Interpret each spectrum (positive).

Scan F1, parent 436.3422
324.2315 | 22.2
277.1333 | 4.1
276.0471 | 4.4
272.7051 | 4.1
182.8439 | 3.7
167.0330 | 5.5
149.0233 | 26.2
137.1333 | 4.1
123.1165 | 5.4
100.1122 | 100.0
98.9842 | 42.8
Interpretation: Small ions: 123.1165 C9H15+, 100.1122 C6H14N+. No formula scored well. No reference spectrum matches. RT = 36.7 min

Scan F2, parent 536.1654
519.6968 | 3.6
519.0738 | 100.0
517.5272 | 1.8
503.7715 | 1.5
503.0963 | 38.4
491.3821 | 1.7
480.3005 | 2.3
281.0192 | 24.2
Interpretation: Reads as siloxane background ion. A better scan would help confirm this. RT = 37.1 min

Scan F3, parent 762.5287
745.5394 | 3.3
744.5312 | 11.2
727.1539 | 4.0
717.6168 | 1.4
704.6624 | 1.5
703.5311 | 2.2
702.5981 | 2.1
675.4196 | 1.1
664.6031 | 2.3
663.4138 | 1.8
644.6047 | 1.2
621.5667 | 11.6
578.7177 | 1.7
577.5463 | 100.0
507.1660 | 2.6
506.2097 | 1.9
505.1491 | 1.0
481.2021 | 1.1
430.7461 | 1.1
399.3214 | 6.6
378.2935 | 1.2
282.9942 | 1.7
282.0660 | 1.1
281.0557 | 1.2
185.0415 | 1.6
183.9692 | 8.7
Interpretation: Tentative composition C40H77NO10P+. RT = 37.3 min

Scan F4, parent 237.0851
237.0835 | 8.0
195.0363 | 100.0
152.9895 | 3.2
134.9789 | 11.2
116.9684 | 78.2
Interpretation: Reads as calcium adduct ion (CaC8H21O3S+). RT = 37.4 min

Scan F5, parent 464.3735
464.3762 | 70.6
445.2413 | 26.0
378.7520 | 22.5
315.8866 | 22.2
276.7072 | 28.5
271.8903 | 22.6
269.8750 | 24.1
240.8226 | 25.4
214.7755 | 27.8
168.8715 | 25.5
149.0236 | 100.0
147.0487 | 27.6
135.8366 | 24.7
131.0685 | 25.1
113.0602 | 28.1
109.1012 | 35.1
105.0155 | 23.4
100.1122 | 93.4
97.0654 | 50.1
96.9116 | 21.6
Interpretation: Ion formula C28H50NO4+; adduct and structure open. RT = 37.6 min

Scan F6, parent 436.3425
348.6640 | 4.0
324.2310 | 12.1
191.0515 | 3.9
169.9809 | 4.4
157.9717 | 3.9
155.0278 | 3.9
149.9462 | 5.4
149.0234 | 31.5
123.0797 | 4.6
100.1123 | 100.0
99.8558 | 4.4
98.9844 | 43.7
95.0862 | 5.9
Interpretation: Small ions: 100.1123 C6H14N+, 95.0862 C7H11+. No formula scored well. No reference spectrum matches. RT = 37.8 min

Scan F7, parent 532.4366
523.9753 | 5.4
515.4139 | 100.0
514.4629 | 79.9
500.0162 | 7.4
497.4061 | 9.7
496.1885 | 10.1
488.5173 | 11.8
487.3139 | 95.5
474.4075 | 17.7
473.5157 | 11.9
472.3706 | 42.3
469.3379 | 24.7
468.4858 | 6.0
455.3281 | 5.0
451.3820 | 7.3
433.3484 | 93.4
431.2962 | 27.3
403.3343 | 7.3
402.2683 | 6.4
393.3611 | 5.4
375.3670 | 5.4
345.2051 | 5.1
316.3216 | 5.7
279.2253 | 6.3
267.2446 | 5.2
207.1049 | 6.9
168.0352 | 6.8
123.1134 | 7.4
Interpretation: Tentative composition C33H58NO4+. A better scan would help confirm this. Much of the strong signal is not assigned to this ion. RT = 37.8 min

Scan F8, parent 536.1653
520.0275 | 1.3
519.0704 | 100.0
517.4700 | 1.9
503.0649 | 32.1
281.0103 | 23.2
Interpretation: Reads as siloxane background ion. A better scan would help confirm this. RT = 38.0 min

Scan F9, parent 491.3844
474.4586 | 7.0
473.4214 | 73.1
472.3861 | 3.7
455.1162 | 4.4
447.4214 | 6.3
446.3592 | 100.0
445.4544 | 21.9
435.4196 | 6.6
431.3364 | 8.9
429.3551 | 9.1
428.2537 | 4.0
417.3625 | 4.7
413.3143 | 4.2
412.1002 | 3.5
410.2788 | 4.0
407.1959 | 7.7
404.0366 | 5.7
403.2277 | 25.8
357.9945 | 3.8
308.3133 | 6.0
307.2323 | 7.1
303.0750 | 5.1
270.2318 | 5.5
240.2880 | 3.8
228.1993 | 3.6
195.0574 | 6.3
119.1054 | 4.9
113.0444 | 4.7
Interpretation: Tentative composition C29H51N2O4+. A better scan would help confirm this. RT = 38.3 min

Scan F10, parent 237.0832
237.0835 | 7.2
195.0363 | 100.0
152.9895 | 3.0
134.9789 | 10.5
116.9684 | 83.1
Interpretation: Reads as calcium adduct ion (CaC8H21O3S+). RT = 38.6 min

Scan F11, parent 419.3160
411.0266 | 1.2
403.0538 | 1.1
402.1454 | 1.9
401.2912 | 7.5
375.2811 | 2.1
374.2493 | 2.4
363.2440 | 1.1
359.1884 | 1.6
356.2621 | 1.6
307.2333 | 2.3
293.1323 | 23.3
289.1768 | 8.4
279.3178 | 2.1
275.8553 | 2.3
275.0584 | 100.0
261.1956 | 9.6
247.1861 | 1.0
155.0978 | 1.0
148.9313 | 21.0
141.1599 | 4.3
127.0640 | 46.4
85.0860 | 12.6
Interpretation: Tentative composition C26H43O4+. A better scan would help confirm this. Much of the strong signal is not assigned to this ion. RT = 38.6 min

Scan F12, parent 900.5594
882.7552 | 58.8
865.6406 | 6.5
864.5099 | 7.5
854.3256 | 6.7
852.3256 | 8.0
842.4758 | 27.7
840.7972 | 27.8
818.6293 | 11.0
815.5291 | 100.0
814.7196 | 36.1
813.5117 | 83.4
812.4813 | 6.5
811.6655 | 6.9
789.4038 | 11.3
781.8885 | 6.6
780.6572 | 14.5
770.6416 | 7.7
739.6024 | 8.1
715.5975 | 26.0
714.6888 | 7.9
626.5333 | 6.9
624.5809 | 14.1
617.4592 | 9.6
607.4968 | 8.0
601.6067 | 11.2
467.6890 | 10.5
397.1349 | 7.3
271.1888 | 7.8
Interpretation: Tentative composition C47H83NO13P+. This ion alone may not settle the call. RT = 38.7 min

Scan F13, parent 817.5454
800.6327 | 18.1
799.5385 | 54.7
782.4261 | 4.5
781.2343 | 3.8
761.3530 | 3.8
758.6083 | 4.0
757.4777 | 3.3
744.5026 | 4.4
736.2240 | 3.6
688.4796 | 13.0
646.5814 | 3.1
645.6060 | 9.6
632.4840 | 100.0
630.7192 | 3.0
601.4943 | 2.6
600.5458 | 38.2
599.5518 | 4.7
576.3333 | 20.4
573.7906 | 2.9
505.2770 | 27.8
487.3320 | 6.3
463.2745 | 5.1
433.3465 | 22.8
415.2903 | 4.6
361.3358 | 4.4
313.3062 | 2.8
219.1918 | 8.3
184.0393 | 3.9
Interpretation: Likely formula C48H69N3O7 ([M+NH4]+, ion C48H73N4O7+). This ion alone may not settle the call. RT = 38.8 min.
Assigned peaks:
415.2903 C20H39N4O5+
433.3465 C31H45O+
487.3320 C32H43N2O2+
505.2770 C26H39N3O7+•
576.3333 C35H46NO6+
632.4840 C45H62NO+
799.5385 C48H71N4O6+ (loss of H2O)

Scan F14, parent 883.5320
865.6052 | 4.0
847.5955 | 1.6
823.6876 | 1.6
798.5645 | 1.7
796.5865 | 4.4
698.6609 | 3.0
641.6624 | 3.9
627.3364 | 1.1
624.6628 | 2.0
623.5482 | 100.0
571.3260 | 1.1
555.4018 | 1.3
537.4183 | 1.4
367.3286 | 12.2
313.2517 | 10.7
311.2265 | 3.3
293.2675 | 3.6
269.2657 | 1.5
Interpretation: Ion formula C47H80O13P+; adduct and structure open. A better scan would help confirm this. RT = 38.9 min

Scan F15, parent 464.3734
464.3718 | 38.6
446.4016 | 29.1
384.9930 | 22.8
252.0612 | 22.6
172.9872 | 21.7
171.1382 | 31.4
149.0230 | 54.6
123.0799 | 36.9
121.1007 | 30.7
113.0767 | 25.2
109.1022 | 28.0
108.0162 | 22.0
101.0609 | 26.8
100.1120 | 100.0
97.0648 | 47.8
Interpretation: Tentative composition C28H50NO4+. RT = 39.0 min.
Assigned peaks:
97.0648 C6H9O+
100.1120 C6H14N+
109.1022 C8H13+
121.1007 C9H13+
123.0799 C8H11O+
149.0230 C8H5O3+
171.1382 C10H19O2+
464.3718 C28H50NO4+ (precursor)

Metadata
Sample origin: Mus musculus
Instrument: LTQ Orbitrap Velos
Method: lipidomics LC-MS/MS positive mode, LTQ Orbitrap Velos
Material: lung
Time: 2 days
Title: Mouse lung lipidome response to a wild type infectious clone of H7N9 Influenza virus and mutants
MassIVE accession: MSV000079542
